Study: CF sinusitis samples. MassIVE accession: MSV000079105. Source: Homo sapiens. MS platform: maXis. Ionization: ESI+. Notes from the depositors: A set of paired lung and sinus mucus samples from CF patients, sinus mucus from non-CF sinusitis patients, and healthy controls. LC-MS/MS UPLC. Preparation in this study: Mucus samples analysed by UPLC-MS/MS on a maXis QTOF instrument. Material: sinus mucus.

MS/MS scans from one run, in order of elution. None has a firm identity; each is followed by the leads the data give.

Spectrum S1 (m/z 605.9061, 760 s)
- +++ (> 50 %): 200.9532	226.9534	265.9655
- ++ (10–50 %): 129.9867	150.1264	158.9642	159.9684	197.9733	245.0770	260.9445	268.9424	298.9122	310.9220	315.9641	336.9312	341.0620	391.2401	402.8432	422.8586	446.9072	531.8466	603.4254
Reads as inorganic or metal-containing ion. Confidence 0.65.

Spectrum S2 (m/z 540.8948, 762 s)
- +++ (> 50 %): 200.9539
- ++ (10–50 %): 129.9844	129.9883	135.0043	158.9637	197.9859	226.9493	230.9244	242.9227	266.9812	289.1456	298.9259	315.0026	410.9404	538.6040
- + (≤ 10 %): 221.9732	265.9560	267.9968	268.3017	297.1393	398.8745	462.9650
Reads as inorganic or metal-containing ion. Confidence 0.65.

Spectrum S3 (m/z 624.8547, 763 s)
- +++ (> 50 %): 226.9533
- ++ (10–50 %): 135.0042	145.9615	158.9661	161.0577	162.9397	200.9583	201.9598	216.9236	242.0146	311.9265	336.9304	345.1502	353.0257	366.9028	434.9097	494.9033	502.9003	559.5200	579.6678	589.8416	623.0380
Reads as inorganic or metal-containing ion. Confidence 0.65.

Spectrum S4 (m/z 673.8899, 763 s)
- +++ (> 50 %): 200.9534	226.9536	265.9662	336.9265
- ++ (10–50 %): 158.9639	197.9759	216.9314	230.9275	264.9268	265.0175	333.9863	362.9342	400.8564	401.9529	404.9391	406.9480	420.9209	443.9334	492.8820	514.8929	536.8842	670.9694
Reads as inorganic or metal-containing ion. Confidence 0.65.

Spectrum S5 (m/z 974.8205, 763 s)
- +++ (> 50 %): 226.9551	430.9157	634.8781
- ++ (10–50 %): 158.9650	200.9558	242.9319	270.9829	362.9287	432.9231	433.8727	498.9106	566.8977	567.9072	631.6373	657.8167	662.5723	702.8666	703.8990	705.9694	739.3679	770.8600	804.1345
Ion formula probably C63H108NO6+. A better scan would help confirm this. Much of the strong signal is not assigned to this ion.

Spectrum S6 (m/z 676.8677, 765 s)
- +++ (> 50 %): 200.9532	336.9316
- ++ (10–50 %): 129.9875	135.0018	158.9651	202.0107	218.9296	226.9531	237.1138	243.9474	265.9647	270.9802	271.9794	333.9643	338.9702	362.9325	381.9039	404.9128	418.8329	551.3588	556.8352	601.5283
Reads as inorganic or metal-containing ion. Confidence 0.65.

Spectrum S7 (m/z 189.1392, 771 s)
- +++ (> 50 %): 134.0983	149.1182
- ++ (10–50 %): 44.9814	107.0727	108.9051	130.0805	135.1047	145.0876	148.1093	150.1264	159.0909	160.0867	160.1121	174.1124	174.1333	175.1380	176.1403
Composition C12H17N2+; not identified further. A better scan would help confirm this. Much of the strong signal is not assigned to this ion.

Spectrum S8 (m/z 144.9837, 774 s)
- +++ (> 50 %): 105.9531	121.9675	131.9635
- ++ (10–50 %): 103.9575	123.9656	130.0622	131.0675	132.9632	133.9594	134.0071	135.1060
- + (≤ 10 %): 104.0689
Reads as inorganic or metal-containing ion. A better scan would help confirm this. Confidence 0.78.

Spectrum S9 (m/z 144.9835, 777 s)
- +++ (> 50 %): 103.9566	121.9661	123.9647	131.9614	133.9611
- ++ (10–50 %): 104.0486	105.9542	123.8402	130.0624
Reads as inorganic or metal-containing ion. Confidence 0.80.

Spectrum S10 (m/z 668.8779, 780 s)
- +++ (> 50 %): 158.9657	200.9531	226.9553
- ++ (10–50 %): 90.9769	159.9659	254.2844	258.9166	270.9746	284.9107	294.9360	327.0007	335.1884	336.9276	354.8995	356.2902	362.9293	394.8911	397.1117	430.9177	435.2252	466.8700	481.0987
Reads as inorganic or metal-containing ion. Confidence 0.65.

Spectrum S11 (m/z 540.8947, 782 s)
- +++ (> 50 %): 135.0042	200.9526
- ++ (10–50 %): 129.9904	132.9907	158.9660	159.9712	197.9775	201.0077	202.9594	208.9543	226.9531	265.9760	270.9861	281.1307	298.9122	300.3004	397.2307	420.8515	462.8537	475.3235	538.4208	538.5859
Reads as inorganic or metal-containing ion. Confidence 0.65.

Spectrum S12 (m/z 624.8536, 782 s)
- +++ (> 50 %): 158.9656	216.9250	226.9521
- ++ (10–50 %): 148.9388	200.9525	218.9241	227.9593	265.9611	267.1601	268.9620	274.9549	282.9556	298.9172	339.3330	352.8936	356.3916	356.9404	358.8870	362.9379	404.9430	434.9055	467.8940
Reads as inorganic or metal-containing ion. Confidence 0.65.

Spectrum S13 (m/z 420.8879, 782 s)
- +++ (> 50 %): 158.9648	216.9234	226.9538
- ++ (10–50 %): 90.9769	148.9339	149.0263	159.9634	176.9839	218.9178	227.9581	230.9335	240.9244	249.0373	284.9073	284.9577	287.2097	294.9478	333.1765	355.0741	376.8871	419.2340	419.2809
Reads as inorganic or metal-containing ion. Confidence 0.65.

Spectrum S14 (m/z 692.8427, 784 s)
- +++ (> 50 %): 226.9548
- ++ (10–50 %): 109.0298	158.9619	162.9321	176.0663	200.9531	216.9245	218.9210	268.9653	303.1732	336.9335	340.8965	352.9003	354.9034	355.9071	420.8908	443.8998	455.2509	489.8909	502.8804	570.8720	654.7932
Reads as inorganic or metal-containing ion. Confidence 0.65.

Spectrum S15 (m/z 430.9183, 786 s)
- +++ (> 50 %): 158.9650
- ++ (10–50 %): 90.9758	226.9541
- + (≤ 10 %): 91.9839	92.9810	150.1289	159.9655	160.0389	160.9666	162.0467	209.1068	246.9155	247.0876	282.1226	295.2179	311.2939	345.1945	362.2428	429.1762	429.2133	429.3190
Reads as inorganic or metal-containing ion. Confidence 0.80.

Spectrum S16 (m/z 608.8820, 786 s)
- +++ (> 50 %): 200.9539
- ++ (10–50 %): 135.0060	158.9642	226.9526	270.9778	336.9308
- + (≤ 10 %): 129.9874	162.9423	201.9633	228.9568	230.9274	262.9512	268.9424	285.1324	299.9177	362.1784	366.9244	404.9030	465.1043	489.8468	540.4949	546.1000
Reads as inorganic or metal-containing ion. Confidence 0.65.

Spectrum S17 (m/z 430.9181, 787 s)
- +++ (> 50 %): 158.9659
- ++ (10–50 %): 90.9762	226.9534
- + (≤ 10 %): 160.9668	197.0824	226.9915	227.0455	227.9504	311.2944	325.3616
Reads as inorganic or metal-containing ion. Confidence 0.80.

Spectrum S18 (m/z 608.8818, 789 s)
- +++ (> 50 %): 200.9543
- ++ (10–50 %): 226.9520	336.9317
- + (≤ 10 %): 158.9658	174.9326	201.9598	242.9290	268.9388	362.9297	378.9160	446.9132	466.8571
Reads as inorganic or metal-containing ion. Confidence 0.80.

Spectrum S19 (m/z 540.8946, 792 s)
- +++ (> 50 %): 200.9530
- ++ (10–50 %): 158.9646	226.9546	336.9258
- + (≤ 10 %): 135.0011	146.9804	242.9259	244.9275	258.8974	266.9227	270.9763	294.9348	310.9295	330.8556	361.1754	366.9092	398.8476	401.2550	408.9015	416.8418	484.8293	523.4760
Reads as inorganic or metal-containing ion. Confidence 0.65.

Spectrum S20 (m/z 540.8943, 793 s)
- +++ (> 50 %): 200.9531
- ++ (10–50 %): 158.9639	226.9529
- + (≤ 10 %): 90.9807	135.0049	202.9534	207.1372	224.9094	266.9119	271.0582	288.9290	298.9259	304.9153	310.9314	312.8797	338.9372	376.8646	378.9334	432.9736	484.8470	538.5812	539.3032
Reads as inorganic or metal-containing ion. Confidence 0.65.

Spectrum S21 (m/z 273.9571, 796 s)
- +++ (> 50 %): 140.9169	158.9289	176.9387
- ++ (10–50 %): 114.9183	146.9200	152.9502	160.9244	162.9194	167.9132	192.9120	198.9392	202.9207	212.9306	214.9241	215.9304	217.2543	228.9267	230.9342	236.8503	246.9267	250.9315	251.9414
Reads as inorganic or metal-containing ion. Confidence 0.65.

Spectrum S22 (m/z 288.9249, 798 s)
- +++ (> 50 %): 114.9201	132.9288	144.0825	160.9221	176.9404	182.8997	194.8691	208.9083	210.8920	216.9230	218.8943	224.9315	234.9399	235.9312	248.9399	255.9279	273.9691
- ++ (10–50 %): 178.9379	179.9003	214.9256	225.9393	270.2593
Reads as inorganic or metal-containing ion. Confidence 0.65.
